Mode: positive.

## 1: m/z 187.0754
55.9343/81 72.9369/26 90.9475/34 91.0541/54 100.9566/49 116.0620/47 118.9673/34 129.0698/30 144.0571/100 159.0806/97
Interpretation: Likely formula C12H10O2 ([M+H]+, ion C12H11O2+). Estimated probability 0.85. RT 648 s.
Fragment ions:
159.0806: C11H11O+
144.0571: C10H8O+•
129.0698: C10H9+
116.0620: C9H8+•
91.0541: C7H7+

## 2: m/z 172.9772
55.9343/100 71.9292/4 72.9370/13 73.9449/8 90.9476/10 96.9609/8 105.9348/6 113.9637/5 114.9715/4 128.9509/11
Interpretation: Reads as inorganic or metal-containing ion. Estimated probability 0.80. RT 661 s.

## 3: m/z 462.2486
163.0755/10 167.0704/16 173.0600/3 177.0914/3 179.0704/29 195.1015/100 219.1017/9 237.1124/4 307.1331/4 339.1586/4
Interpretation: Ion formula probably C25H36NO7+. Estimated probability 0.51. RT 651 s.
Fragment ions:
237.1124: C13H17O4+
219.1017: C13H15O3+
195.1015: C11H15O3+
179.0704: C10H11O3+
167.0704: C9H11O3+
163.0755: C10H11O2+

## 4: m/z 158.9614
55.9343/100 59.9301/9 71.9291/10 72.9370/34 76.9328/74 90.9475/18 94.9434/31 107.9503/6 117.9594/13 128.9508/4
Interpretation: Reads as inorganic or metal-containing ion. Estimated probability 0.80. RT 662 s.

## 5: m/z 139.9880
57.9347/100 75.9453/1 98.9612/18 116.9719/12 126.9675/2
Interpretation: Reads as inorganic or metal-containing ion. Estimated probability 0.80. RT 651 s.

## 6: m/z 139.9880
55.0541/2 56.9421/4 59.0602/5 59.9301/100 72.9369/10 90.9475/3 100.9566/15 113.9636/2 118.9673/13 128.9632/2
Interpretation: Reads as inorganic or metal-containing ion. Estimated probability 0.80. RT 657 s.

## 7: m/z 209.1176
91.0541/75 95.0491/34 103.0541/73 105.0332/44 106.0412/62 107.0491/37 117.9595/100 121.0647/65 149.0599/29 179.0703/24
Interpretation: Composition C12H17O3+; not identified further. Estimated probability 1.00. RT 649 s.
Fragment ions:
179.0703: C10H11O3+
149.0599: C9H9O2+
121.0647: C8H9O+
107.0491: C7H7O+
106.0412: C7H6O+•
105.0332: C7H5O+
103.0541: C8H7+
95.0491: C6H7O+
91.0541: C7H7+

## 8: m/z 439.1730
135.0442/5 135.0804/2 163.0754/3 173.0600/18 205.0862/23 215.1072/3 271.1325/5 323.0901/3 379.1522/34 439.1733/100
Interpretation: Ion formula probably C23H28NaO7+. Estimated probability 0.86. RT 650 s.
Fragment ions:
439.1733: precursor
379.1522: C21H24NaO5+
271.1325: C17H19O3+
215.1072: C14H15O2+
205.0862: C12H13O3+
173.0600: C11H9O2+
163.0754: C10H11O2+
135.0804: C9H11O+
135.0442: C8H7O2+

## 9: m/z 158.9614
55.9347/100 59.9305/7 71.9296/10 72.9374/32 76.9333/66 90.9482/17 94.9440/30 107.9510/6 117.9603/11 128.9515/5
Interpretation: Reads as inorganic or metal-containing ion. Estimated probability 0.80. RT 657 s.

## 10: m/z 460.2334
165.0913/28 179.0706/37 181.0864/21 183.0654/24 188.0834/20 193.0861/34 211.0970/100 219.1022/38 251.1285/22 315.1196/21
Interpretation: Ion formula probably C25H34NO7+. Estimated probability 0.78. RT 657 s.
Fragment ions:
251.1285: C14H19O4+
219.1022: C13H15O3+
211.0970: C11H15O4+
193.0861: C11H13O3+
188.0834: C12H12O2+•
183.0654: C9H11O4+
181.0864: C10H13O3+
179.0706: C10H11O3+
165.0913: C10H13O2+

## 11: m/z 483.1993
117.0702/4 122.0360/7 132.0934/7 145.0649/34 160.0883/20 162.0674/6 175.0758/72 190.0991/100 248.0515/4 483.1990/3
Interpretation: Likely formula C25H32O8 ([M+Na]+, ion C25H32NaO8+). Another ion of the same compound would help confirm this. Estimated probability 0.76. RT 655 s.
Fragment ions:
483.1990: precursor
190.0991: C12H14O2+•
175.0758: C11H11O2+
160.0883: C11H12O+•
145.0649: C10H9O+

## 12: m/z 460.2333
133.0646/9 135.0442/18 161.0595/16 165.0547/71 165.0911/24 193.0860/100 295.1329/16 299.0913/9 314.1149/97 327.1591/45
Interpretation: Ion formula probably C25H34NO7+. Estimated probability 0.83. RT 656 s.
Fragment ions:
327.1591: C20H23O4+
314.1149: C18H18O5+•
299.0913: C17H15O5+
295.1329: C19H19O3+
193.0860: C11H13O3+
165.0911: C10H13O2+
165.0547: C9H9O3+
161.0595: C10H9O2+
135.0442: C8H7O2+
133.0646: C9H9O+

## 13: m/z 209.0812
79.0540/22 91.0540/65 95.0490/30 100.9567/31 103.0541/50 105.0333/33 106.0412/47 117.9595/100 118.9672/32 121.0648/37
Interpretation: Likely formula C11H12O4 ([M+H]+, ion C11H13O4+). Estimated probability 0.77. RT 655 s.
Fragment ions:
121.0648: C8H9O+
106.0412: C7H6O+•
105.0333: C7H5O+
103.0541: C8H7+
95.0490: C6H7O+
91.0540: C7H7+
79.0540: C6H7+

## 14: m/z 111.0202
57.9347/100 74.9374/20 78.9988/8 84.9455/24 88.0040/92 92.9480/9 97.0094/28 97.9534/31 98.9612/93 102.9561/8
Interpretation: Reads as inorganic or metal-containing ion. Estimated probability 0.80. RT 659 s.

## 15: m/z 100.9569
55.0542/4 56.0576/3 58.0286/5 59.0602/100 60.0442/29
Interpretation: Not annotated. RT 655 s.

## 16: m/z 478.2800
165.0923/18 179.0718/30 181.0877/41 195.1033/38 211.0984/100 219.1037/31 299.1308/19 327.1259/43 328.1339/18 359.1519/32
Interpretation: Ion formula probably C26H40NO7+. Estimated probability 0.82. RT 654 s.
Fragment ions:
219.1037: C16H13N+•
211.0984: C14H13NO+•
195.1033: C14H13N+•
181.0877: C13H11N+•

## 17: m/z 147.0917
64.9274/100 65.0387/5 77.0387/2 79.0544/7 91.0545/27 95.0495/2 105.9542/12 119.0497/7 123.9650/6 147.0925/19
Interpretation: Ion formula probably C9H11N2+. The call may need more than this one scan. Some main peaks are unassigned, so the spectrum may be mixed. RT 662 s.

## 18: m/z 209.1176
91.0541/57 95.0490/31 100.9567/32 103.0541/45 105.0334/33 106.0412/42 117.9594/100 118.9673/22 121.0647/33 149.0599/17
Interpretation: Composition C12H17O3+; not identified further. Estimated probability 1.00. RT 655 s.
Fragment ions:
149.0599: C9H9O2+
121.0647: C8H9O+
106.0412: C7H6O+•
105.0334: C7H5O+
103.0541: C8H7+
95.0490: C6H7O+
91.0541: C7H7+

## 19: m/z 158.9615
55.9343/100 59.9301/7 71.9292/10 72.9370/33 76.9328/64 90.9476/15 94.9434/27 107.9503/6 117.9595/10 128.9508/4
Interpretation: Reads as inorganic or metal-containing ion. Estimated probability 0.80. RT 653 s.

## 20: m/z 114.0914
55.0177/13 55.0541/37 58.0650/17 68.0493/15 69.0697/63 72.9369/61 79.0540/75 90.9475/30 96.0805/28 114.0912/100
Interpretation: Likely formula C6H11NO ([M+H]+, ion C6H12NO+). Estimated probability 0.79. RT 664 s.
Candidates, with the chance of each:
Caprolactam, OC1=NCCCCC1 as [M+H]+: 0.12
Aminocaproic acid, NCCCCCC(=O)O as [M+H-H2O]+: 0.04
Leucine, CC(C)CC(N)C(=O)O as [M+H-H2O]+: 0.04
3-iminohexan-2-one, CCCC(=N)C(C)=O as [M+H]+: 0.03
other: 0.77
Fragment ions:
114.0912: precursor
96.0805: C6H10N+
79.0540: C6H7+
69.0697: C5H9+
68.0493: C4H6N+
58.0650: C3H8N+
55.0541: C4H7+
55.0177: C3H3O+

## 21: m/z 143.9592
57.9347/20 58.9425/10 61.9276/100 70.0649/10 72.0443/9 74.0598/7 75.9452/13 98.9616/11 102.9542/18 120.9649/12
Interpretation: Reads as inorganic or metal-containing ion. Estimated probability 0.80. RT 660 s.

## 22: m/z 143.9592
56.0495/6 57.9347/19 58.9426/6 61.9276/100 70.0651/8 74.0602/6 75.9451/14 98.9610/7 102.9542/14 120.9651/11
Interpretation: Reads as inorganic or metal-containing ion. Estimated probability 0.80. RT 654 s.

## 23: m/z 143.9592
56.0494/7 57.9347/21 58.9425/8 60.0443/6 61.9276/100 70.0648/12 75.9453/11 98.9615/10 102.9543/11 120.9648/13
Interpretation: Reads as inorganic or metal-containing ion. Estimated probability 0.80. RT 658 s.

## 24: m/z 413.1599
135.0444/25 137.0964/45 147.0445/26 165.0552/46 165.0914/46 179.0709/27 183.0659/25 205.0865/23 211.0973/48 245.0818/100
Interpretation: Likely formula C23H24O7 ([M+H]+, ion C23H25O7+). Estimated probability 0.71. RT 669 s.
Candidates, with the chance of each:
peperomin B, COc1cc(C(c2cc(OC)c3c(c2)OCO3)C2COC(=O)C2C)cc(OC)c1OC as [M+H-H2O]+: 0.08
Sikkimotoxin, COc1cc2c(cc1OC)C(c1cc(OC)c(OC)c(OC)c1)C1C(=O)OCC1C2O as [M+H-H2O]+: 0.04
dalcochinin, C=C(CO)C1Cc2c(ccc3c2OC2COc4cc(OC)c(OC)cc4C2C3O)O1 as [M+H]+: 0.03
other: 0.85
Fragment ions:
211.0973: C11H15O4+
205.0865: C12H13O3+
183.0659: C9H11O4+
179.0709: C10H11O3+
165.0914: C10H13O2+
165.0552: C9H9O3+
147.0445: C9H7O2+
137.0964: C9H13O+
135.0444: C8H7O2+

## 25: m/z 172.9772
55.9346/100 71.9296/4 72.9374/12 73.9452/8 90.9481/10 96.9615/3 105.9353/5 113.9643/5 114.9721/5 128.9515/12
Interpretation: Reads as inorganic or metal-containing ion. Estimated probability 0.80. RT 659 s.

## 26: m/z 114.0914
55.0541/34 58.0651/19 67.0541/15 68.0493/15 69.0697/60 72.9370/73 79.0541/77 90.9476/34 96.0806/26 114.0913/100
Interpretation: Likely formula C6H11NO ([M+H]+, ion C6H12NO+). Estimated probability 0.79. RT 658 s.
Candidates, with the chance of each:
Caprolactam, OC1=NCCCCC1 as [M+H]+: 0.12
Aminocaproic acid, NCCCCCC(=O)O as [M+H-H2O]+: 0.04
Leucine, CC(C)CC(N)C(=O)O as [M+H-H2O]+: 0.04
3-iminohexan-2-one, CCCC(=N)C(C)=O as [M+H]+: 0.03
other: 0.77
Fragment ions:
114.0913: precursor
96.0806: C6H10N+
79.0541: C6H7+
69.0697: C5H9+
68.0493: C4H6N+
67.0541: C5H7+
58.0651: C3H8N+
55.0541: C4H7+

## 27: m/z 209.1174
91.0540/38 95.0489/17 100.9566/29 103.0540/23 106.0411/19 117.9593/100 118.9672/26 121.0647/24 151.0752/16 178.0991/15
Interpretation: Composition C12H17O3+; not identified further. Estimated probability 0.98. RT 658 s.
Fragment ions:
178.0991: C11H14O2+•
151.0752: C9H11O2+
121.0647: C8H9O+
106.0411: C7H6O+•
103.0540: C8H7+
95.0489: C6H7O+
91.0540: C7H7+

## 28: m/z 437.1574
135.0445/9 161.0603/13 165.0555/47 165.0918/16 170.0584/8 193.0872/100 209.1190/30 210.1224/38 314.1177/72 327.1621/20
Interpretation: Ion formula probably C23H26NaO7+. Another ion of the same compound would help confirm this. RT 658 s.

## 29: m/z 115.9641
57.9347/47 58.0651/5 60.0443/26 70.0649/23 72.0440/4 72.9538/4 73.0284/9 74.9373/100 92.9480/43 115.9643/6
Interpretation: Likely nickel adduct ion: NiC2H4NO+. Estimated probability 0.86. RT 662 s.

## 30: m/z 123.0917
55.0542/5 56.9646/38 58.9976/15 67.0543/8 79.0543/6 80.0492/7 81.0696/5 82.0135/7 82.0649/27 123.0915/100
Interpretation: By mass alone: 82.0649 C5H8N+, 81.0696 C6H9+, 80.0492 C5H6N+, 79.0543 C6H7+, 67.0543 C5H7+, 55.0542 C4H7+. RT 660 s.

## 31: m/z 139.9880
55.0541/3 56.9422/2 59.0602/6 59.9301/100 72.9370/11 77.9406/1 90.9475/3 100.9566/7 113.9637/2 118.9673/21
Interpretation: Reads as inorganic or metal-containing ion. Estimated probability 0.80. RT 654 s.

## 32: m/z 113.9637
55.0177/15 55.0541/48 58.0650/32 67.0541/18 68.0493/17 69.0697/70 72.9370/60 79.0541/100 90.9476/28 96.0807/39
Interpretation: Unassigned. RT 664 s.

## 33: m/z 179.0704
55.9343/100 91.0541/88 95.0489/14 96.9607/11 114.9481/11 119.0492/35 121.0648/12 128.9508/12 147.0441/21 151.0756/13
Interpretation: Composition C10H11O3+; not identified further. Possibly formed in the source. Estimated probability 1.00. RT 668 s.
Fragment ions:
151.0756: C9H11O2+
147.0441: C9H7O2+
121.0648: C8H9O+
119.0492: C8H7O+
95.0489: C6H7O+
91.0541: C7H7+

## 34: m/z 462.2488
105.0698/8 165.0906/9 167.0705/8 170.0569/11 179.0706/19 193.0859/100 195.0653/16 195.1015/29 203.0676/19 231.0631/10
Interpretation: Ion formula probably C25H36NO7+. Estimated probability 0.63. RT 663 s.
Fragment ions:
195.1015: C11H15O3+
195.0653: C10H11O4+
193.0859: C11H13O3+
179.0706: C10H11O3+
170.0569: C8H10O4+•
167.0705: C9H11O3+
165.0906: C10H13O2+
105.0698: C8H9+

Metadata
Organism: Piper
Acquired on: Orbitrap ID-X
Preparation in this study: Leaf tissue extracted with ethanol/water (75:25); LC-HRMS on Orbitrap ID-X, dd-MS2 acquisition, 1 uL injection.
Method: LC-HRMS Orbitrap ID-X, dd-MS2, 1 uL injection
Extract: ethanol/water 75:25
Material: leaf
Study: Piper Plants LC-HRMS Screening
Tags: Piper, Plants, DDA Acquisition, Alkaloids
